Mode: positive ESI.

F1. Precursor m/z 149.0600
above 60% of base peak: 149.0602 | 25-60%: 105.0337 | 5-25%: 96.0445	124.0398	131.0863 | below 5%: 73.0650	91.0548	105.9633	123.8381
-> [M+H]+ of C9H8O2; best candidate, uncertain: Cinnamic acid, O=C(O)C=Cc1ccccc1. Estimated probability 0.56. It comes off at 1.9 min.
Possible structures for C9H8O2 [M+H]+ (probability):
  Cinnamic acid, O=C(O)C=Cc1ccccc1 56%
  Vinyl benzoate, C=COC(=O)c1ccccc1 13%
  not listed 31%
Assigned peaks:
  149.0602 = C9H9O2+ precursor
  105.0337 = C7H5O+ loss of C2H4O
  91.0548 = C7H7+ loss of C2H2O2

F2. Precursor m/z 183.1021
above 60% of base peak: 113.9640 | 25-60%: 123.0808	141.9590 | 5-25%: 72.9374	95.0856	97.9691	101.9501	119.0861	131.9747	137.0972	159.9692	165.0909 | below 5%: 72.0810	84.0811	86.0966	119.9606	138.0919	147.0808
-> Likely formula C10H14O3 ([M+H]+, ion C10H15O3+). Much of the strong signal is not assigned to this ion. It comes off at 1.9 min.

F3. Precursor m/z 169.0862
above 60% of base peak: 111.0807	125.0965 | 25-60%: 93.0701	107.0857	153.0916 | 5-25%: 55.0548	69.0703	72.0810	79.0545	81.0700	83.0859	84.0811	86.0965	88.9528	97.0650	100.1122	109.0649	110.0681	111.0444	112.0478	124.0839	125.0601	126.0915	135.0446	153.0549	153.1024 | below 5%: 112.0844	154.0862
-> Losses from the precursor: CO2 to 125.0965, C3H2O3 to 83.0859. Small ions: 153.0916 C9H13O2+, 153.0549 C8H9O3+, 125.0965 C8H13O+, 125.0601 C7H9O2+, 111.0807 C7H11O+, 111.0444 C6H7O2+, 109.0649 C7H9O+, 107.0857 C8H11+, 97.0650 C6H9O+, 93.0701 C7H9+, 83.0859 C6H11+, 81.0700 C6H9+, 79.0545 C6H7+, 69.0703 C5H9+, 55.0548 C4H7+. Formula: undetermined. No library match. It comes off at 1.9 min.

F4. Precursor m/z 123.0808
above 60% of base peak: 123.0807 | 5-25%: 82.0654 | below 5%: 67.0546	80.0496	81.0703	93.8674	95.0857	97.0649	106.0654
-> Likely formula C8H10O ([M+H]+, ion C8H11O+). It comes off at 1.9 min.

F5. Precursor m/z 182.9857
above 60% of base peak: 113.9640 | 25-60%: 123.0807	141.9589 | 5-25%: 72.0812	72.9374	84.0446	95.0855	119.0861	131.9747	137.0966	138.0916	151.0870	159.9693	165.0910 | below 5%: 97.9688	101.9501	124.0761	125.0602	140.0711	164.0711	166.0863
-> Reads as iron adduct ion (FeC5H7N2O2+). Estimated probability 0.70. It comes off at 2.0 min.

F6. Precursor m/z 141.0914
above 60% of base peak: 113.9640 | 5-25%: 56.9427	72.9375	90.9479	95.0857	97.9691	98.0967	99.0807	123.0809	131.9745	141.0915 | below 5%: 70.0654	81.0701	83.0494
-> Likely formula C8H12O2 ([M+H]+, ion C8H13O2+). Much of the strong signal is not assigned to this ion. It comes off at 2.0 min.

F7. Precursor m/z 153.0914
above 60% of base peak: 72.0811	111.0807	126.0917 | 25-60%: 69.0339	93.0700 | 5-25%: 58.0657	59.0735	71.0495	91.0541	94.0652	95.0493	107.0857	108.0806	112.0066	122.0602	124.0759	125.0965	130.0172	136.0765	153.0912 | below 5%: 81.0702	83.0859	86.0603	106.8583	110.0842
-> Ion formula C9H13O2+; adduct and structure open. It comes off at 2.0 min.

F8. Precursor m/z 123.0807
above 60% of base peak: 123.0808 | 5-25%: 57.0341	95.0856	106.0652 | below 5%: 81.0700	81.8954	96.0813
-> Ion formula C8H11O+; adduct and structure open. A better scan would help confirm this. Estimated probability 0.94. It comes off at 2.0 min.
Possible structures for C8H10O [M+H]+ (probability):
  1-cyclopenta-2,4-dien-1-ylpropan-1-one, CCC(=O)C1C=CC=C1 9%
  bicyclo[2.2.1]hept-5-ene-2-carbaldehyde, O=CC1CC2C=CC1C2 7%
  not listed 84%
Assigned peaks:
  95.0856 = C7H11+ loss of CO
  81.0700 = C6H9+ loss of C2H2O
  57.0341 = C3H5O+ loss of C5H6

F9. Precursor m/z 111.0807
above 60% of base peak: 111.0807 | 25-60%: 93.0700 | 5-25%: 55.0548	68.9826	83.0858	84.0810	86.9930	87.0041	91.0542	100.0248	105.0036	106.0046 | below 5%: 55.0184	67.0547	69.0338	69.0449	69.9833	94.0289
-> Losses from the precursor: H2O to 93.0700, CO to 83.0858, C3H6 to 69.0338, C4H8 to 55.0184. Small ions: 93.0700 C7H9+, 83.0858 C6H11+, 69.0449 C3H5N2+, 69.0338 C4H5O+, 67.0547 C5H7+, 55.0548 C4H7+, 55.0184 C3H3O+. Formula: undetermined. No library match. It comes off at 2.0 min.

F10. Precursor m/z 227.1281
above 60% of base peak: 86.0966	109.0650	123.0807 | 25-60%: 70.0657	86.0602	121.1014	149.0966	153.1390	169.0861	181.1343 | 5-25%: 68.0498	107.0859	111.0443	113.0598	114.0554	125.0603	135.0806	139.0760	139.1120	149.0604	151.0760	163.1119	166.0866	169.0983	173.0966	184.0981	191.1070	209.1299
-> Losses from the precursor: 2 H2O to 191.1070, CH2O2 + H2O to 163.1119. Small ions: 163.1119 C11H15O+, 153.1390 C9H17N2+, 151.0760 C9H11O2+, 149.0966 C10H13O+, 139.1120 C9H15O+, 139.0760 C8H11O2+, 135.0806 C9H11O+, 125.0603 C7H9O2+, 121.1014 C9H13+, 113.0598 C6H9O2+, 111.0443 C6H7O2+, 109.0650 C7H9O+, 107.0859 C8H11+, 86.0966 C5H12N+, 70.0657 C4H8N+, 68.0498 C4H6N+. Commonly read as 86.0966 (leucine or isoleucine immonium), 70.0657 (proline immonium), though other structures fit. Formula: undetermined. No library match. It comes off at 2.1 min.

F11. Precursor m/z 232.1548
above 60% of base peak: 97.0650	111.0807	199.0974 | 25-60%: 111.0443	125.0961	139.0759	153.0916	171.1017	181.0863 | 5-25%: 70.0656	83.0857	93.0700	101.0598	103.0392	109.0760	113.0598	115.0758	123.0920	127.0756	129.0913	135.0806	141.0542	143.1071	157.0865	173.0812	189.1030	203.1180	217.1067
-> Likely formula C11H18O4 ([M+NH4]+, ion C11H22NO4+). Estimated probability 0.89. It comes off at 2.1 min.
Assigned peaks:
  173.0812 = C8H13O4+ loss of C3H9N
  171.1017 = C9H15O3+ loss of C2H7NO
  157.0865 = C8H13O3+ loss of C3H9NO
  153.0916 = C9H13O2+ loss of C2H9NO2
  143.1071 = C8H15O2+ loss of C3H7NO2
  139.0759 = C8H11O2+ loss of C3H11NO2
  135.0806 = C9H11O+ loss of C2H11NO3
  129.0913 = C7H13O2+ loss of C4H9NO2
  127.0756 = C7H11O2+ loss of C4H11NO2
  125.0961 = C8H13O+ loss of C3H9NO3
  115.0758 = C6H11O2+ loss of C5H11NO2
  113.0598 = C6H9O2+ loss of C5H13NO2
  111.0807 = C7H11O+ loss of C4H11NO3
  111.0443 = C6H7O2+ loss of C5H15NO2
  103.0392 = C4H7O3+ loss of C7H15NO
  101.0598 = C5H9O2+ loss of C6H13NO2
  97.0650 = C6H9O+ loss of C5H13NO3
  93.0700 = C7H9+ loss of C4H13NO4
  83.0857 = C6H11+ loss of C5H11NO4

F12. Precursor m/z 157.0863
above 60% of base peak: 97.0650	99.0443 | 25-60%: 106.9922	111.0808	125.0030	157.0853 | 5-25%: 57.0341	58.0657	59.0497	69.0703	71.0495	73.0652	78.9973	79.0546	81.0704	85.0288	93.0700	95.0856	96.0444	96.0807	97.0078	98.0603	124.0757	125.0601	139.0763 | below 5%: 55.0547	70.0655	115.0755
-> Likely formula C8H12O3 ([M+H]+, ion C8H13O3+). Estimated probability 0.77. It comes off at 2.1 min.
Possible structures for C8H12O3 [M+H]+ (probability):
  octane-2,4,7-trione, CC(=O)CCC(=O)CC(C)=O 6%
  octane-2,5,6-trione, CCC(=O)C(=O)CCC(C)=O 4%
  not listed 90%
Assigned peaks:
  157.0853 = C8H13O3+ precursor
  139.0763 = C8H11O2+ loss of H2O
  125.0601 = C7H9O2+ loss of CH4O
  115.0755 = C6H11O2+ loss of C2H2O
  111.0808 = C7H11O+ loss of CH2O2
  99.0443 = C5H7O2+ loss of C3H6O
  97.0650 = C6H9O+ loss of C2H4O2
  95.0856 = C7H11+ loss of CH2O3
  93.0700 = C7H9+ loss of CH2O2 + H2O
  85.0288 = C4H5O2+ loss of C4H8O
  81.0704 = C6H9+ loss of C2H4O3
  79.0546 = C6H7+ loss of C2H6O3
  73.0652 = C4H9O+ loss of C4H4O2
  71.0495 = C4H7O+ loss of C4H6O2
  69.0703 = C5H9+ loss of C3H4O3
  59.0497 = C3H7O+ loss of C5H6O2
  57.0341 = C3H5O+ loss of C5H8O2
  55.0547 = C4H7+ loss of C4H6O3

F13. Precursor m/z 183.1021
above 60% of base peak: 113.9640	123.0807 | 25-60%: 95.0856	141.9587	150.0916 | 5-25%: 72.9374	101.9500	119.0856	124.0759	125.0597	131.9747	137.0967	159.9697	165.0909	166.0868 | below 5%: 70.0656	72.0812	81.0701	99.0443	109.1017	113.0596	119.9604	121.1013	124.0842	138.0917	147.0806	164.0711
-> Likely formula C10H14O3 ([M+H]+, ion C10H15O3+). Much of the strong signal is not assigned to this ion. It comes off at 2.1 min.

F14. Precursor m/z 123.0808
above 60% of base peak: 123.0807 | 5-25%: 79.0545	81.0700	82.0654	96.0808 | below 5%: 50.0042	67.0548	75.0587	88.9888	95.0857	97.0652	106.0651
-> Likely formula C8H10O ([M+H]+, ion C8H11O+). It comes off at 2.1 min.

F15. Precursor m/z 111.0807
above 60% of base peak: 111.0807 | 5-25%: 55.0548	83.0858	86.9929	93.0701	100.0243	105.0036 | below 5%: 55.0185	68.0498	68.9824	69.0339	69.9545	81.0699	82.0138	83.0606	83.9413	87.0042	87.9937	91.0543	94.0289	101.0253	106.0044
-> Ion formula C7H11O+; adduct and structure open. It comes off at 2.1 min.

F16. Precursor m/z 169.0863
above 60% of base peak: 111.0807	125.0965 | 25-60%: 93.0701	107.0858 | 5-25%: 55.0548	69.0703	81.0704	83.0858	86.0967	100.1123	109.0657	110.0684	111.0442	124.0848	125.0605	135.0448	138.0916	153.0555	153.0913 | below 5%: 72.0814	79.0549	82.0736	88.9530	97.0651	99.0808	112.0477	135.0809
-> Losses from the precursor: CO2 to 125.0965, C3H2O3 to 83.0858. Small ions: 153.0555 C8H9O3+, 125.0965 C8H13O+, 125.0605 C7H9O2+, 111.0807 C7H11O+, 111.0442 C6H7O2+, 109.0657 C7H9O+, 107.0858 C8H11+, 93.0701 C7H9+, 83.0858 C6H11+, 81.0704 C6H9+, 69.0703 C5H9+, 55.0548 C4H7+. Formula: undetermined. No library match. It comes off at 2.2 min.

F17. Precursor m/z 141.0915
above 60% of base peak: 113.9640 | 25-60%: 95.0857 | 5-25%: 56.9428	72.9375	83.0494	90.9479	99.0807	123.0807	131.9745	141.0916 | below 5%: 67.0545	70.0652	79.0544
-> Likely formula C8H12O2 ([M+H]+, ion C8H13O2+). Much of the strong signal is not assigned to this ion. It comes off at 2.2 min.

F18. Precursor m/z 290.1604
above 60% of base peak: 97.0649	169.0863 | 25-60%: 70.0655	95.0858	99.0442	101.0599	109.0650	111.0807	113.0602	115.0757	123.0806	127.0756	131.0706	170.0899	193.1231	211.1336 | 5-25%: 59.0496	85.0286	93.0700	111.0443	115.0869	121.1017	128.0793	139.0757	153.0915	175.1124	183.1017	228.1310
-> Best ion formula, uncertain: C13H24NO6+. Estimated probability 0.78. It comes off at 2.2 min.
Possible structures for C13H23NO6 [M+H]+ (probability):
  diethyl 2-[(2S)-4-methyl-1-nitropentan-2-yl]propanedioate, CCOC(=O)C(C(=O)OCC)C(CC(C)C)C[N+](=O)[O-] 18%
  not listed 82%
Assigned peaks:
  211.1336 = C12H19O3+ loss of CH5NO3
  193.1231 = C12H17O2+ loss of CH7NO4
  183.1017 = C10H15O3+ loss of C3H9NO3
  175.1124 = C12H15O+ loss of CH9NO5
  169.0863 = C9H13O3+ loss of C4H11NO3
  153.0915 = C9H13O2+ loss of C4H11NO4
  139.0757 = C8H11O2+ loss of C5H13NO4
  131.0706 = C6H11O3+ loss of C7H13NO3
  127.0756 = C7H11O2+ loss of C6H13NO4
  121.1017 = C9H13+ loss of C4H11NO6
  115.0757 = C6H11O2+ loss of C7H13NO4
  113.0602 = C6H9O2+ loss of C7H15NO4
  111.0807 = C7H11O+ loss of C6H13NO5
  111.0443 = C6H7O2+ loss of C7H17NO4
  109.0650 = C7H9O+ loss of C6H15NO5
  101.0599 = C5H9O2+ loss of C8H15NO4
  99.0442 = C5H7O2+ loss of C8H17NO4
  97.0649 = C6H9O+ loss of C7H15NO5
  95.0858 = C7H11+ loss of C6H13NO6
  93.0700 = C7H9+ loss of C6H15NO6
  85.0286 = C4H5O2+
  70.0655 = C4H8N+
  59.0496 = C3H7O+

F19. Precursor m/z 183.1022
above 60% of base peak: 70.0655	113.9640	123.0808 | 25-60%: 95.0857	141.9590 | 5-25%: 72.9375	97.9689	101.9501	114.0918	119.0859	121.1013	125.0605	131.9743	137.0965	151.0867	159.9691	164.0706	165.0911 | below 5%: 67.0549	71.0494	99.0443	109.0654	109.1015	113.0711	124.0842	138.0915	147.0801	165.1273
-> Losses from the precursor: H2O to 165.0911, CH2O2 to 137.0965, CH2O2 + H2O to 119.0859. Small ions: 151.0867 C8H11N2O+, 137.0965 C9H13O+, 125.0605 C7H9O2+, 121.1013 C9H13+, 119.0859 C9H11+, 114.0918 C6H12NO+, 95.0857 C7H11+. Formula: undetermined. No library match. It comes off at 2.2 min.

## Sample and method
Species: Homo sapiens
MS platform: Q Exactive
Study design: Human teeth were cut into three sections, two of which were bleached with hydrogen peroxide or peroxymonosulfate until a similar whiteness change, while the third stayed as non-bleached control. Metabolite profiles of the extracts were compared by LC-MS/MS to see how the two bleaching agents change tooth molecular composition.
Material: tooth crown (enamel and dentin)
Treatment: peroxymonosulfate bleaching
Method: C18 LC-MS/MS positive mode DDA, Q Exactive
Study: phase 3 300 human teeth samples
Repository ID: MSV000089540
